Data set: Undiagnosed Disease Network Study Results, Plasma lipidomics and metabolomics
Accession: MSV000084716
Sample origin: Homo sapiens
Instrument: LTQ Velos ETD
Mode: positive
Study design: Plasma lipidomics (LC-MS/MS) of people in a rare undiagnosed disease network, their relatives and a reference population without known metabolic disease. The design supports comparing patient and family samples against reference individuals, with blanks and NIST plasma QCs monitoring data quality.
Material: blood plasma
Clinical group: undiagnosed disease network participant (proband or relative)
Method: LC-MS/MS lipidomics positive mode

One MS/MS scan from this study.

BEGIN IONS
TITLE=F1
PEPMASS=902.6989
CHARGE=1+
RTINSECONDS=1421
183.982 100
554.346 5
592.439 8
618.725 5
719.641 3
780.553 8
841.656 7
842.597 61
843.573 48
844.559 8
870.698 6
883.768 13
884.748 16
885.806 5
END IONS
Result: Best ion formula, uncertain: C54H97NO7P+. This scan alone may not settle the call. Some main peaks are unassigned, so the spectrum may be mixed.
